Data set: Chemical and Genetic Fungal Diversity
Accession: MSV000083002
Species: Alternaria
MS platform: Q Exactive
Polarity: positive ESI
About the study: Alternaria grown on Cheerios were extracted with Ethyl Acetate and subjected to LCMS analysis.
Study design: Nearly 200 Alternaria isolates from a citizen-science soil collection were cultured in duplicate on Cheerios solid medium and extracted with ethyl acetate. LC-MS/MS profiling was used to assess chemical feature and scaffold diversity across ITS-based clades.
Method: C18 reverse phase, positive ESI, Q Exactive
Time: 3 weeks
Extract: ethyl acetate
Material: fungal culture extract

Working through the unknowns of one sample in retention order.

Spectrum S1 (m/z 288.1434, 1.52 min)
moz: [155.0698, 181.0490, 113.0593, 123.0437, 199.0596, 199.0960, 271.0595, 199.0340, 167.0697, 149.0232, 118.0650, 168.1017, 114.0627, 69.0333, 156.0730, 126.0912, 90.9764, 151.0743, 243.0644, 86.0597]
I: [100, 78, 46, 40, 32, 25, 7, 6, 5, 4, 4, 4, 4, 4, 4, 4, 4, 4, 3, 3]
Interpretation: Best ion formula, uncertain: C13H22NO6+. Another ion of the same compound would help confirm this. Confidence 0.51.
Fragment ions: 199.0960: C10H15O4+; 199.0596: C9H11O5+; 168.1017: C9H14NO2+; 167.0697: C9H11O3+; 155.0698: C8H11O3+; 149.0232: C8H5O3+; 123.0437: C7H7O2+; 118.0650: C8H8N+; 113.0593: C6H9O2+

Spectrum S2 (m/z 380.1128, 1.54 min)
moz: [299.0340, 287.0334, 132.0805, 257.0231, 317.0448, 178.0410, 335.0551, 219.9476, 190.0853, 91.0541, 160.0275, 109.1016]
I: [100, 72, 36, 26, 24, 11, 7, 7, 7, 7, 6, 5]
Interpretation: Fragments with one fitting formula: 132.0805 C9H10N+, 91.0541 C7H7+. Tentative formulas, best first: C21H18NO6+, score 0.19; C16H23NNaO6S+, score 0.14.

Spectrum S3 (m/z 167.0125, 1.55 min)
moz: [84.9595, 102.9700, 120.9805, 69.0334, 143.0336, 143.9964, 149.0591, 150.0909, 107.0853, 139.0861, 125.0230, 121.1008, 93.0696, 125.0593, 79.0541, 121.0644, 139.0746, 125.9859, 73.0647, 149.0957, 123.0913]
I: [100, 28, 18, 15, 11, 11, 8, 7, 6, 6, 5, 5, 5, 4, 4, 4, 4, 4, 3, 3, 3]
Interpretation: Likely inorganic or metal-containing ion. This scan alone may not settle the call. Confidence 0.78.

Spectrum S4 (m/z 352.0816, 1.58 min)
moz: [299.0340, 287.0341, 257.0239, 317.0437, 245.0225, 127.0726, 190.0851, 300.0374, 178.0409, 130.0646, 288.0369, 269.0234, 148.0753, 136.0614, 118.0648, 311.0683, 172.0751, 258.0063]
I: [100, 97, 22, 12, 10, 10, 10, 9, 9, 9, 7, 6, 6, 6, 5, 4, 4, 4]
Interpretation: [M+NH4]+ of C13H16Cl2N2O4; best candidate, uncertain: CC(=O)Nc1ccc(C(O)C(CO)NC(=O)C(Cl)Cl)cc1. Class: Benzene and substituted derivatives. Confidence 0.67.
Fragment ions: 317.0437: C13H15Cl2N2O3+; 299.0340: C13H13Cl2N2O2+; 287.0341: C12H13Cl2N2O2+; 269.0234: C12H11Cl2N2O+; 257.0239: C11H11Cl2N2O+; 190.0851: C11H12NO2+; 178.0409: C10H9ClN+; 148.0753: C9H10NO+; 130.0646: C9H8N+; 118.0648: C8H8N+
Possible structures for C13H16Cl2N2O4 [M+NH4]+ (probability): CC(=O)Nc1ccc(C(O)C(CO)NC(=O)C(Cl)Cl)cc1 (0.67); CC(=O)Nc1cccc(C(O)C(CO)NC(=O)C(Cl)Cl)c1 (in silico) (0.03); other (0.30)

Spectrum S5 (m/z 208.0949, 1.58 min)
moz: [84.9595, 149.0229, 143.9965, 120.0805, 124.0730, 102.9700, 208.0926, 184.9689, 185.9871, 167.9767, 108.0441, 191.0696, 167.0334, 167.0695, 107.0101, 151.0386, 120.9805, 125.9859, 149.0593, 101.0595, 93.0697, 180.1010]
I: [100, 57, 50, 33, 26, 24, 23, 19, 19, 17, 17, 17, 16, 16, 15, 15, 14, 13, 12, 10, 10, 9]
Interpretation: Mass differences fit NH3 to 191.0696. Fragments with one fitting formula: 120.0805 C8H10N+, 108.0441 C6H6NO+, 101.0595 C5H9O2+, 93.0697 C7H9+.

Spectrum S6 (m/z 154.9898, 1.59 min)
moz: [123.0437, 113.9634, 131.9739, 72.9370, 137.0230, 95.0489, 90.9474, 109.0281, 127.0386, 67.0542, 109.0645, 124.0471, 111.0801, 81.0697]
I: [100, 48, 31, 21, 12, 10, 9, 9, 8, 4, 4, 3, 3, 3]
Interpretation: Likely iron adduct ion: FeC4H7N2O+. Confidence 0.90.

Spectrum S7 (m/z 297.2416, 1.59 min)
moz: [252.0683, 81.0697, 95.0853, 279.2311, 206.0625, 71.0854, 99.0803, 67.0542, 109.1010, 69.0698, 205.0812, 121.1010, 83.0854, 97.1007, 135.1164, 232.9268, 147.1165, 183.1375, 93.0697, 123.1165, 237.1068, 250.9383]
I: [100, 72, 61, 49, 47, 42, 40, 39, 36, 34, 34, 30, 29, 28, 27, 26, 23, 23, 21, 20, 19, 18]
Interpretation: Composition C18H33O3+; not identified further. Confidence 1.00.
Fragment ions: 279.2311: C18H31O2+; 183.1375: C11H19O2+; 147.1165: C11H15+; 135.1164: C10H15+; 123.1165: C9H15+; 121.1010: C9H13+; 109.1010: C8H13+; 99.0803: C6H11O+; 97.1007: C7H13+; 95.0853: C7H11+; 93.0697: C7H9+; 83.0854: C6H11+; 81.0697: C6H9+; 71.0854: C5H11+; 69.0698: C5H9+; 67.0542: C5H7+

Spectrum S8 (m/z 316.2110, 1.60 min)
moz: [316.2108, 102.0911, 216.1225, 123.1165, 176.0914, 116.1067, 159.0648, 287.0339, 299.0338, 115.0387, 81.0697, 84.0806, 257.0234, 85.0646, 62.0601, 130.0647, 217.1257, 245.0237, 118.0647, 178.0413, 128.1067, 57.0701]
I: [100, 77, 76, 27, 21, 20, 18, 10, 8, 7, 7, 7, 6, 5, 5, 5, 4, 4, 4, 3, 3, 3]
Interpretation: [M+H]+ of C16H29NO5; best candidate, uncertain: COC(=O)CCC(=O)OCCN1C(C)(C)CC(O)CC1(C)C. Class: Fatty Acyls. Confidence 0.59.
Fragment ions: 316.2108: precursor; 216.1225: C10H18NO4+; 176.0914: C7H14NO4+; 159.0648: C7H11O4+; 130.0647: C9H8N+; 128.1067: C7H14NO+; 123.1165: C9H15+; 118.0647: C8H8N+; 116.1067: C6H14NO+; 115.0387: C5H7O3+; 102.0911: C5H12NO+; 85.0646: C5H9O+; 84.0806: C5H10N+; 81.0697: C6H9+; 62.0601: C2H8NO+
Possible structures for C16H29NO5 [M+H]+ (probability): COC(=O)CCC(=O)OCCN1C(C)(C)CC(O)CC1(C)C (0.59); C=C(CC(=O)OC)OOCCN1C(C)(C)CC(O)CC1(C)C (0.07); COC(=O)CCC(=O)OCCN1C(C)(C)CCC(O)C1(C)C (0.05); other (0.29)

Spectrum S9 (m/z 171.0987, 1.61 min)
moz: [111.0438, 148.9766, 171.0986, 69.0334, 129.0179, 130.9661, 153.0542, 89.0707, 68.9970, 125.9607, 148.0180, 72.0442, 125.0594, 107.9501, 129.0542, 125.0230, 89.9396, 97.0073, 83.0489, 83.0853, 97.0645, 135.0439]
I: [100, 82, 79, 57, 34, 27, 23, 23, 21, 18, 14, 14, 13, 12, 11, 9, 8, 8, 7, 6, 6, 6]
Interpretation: Fragments with one fitting formula: 125.0594 C7H9O2+, 111.0438 C6H7O2+, 97.0645 C6H9O+.

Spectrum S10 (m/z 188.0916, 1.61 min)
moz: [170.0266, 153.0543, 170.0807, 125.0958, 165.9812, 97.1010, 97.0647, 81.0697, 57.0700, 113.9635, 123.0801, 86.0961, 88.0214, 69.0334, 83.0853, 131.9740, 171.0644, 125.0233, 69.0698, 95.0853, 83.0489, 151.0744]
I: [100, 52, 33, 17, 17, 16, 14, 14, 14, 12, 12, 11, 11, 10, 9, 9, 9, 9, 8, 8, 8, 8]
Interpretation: Best ion formula, uncertain: C8H14NO4+.

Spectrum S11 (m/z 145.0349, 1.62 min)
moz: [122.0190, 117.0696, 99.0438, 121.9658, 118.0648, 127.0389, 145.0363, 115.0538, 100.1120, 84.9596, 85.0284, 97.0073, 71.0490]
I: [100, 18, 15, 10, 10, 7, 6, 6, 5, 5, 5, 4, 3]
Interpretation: Fragments with one fitting formula: 99.0438 C5H7O2+.

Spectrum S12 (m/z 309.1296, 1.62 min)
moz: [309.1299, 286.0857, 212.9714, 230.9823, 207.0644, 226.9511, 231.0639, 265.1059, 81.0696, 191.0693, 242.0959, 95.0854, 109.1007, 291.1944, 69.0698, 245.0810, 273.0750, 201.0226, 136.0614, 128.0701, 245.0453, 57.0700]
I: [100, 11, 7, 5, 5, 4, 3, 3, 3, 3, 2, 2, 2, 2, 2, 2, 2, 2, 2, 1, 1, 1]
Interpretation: Best ion formula, uncertain: C14H22NaO6+. Another ion of the same compound would help confirm this.

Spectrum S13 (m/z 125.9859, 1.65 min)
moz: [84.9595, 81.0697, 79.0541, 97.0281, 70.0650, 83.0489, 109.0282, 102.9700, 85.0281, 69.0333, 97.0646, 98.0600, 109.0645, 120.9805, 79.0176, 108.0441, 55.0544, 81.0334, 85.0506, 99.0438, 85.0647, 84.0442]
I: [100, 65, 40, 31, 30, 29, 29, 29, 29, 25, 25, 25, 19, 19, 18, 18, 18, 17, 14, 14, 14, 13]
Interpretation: Fragments with one fitting formula: 79.0176 C5H3O+.

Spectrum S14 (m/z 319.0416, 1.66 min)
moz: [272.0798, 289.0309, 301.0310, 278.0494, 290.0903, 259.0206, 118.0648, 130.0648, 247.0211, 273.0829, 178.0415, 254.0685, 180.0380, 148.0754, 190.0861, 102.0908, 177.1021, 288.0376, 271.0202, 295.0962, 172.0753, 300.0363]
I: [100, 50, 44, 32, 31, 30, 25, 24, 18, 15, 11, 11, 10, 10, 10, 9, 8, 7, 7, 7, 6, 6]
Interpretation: Best ion formula, uncertain: C13H12NaO8+. This scan alone may not settle the call. Much of the strong signal is not assigned to this ion.

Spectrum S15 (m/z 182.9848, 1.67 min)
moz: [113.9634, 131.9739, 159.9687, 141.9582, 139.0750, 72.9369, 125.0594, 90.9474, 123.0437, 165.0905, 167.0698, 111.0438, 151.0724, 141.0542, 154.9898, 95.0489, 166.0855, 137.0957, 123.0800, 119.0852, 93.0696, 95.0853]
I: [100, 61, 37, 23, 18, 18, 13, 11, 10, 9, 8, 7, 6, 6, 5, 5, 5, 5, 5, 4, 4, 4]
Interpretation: Likely iron adduct ion: FeC5H7N2O2+. This scan alone may not settle the call. Confidence 0.92.
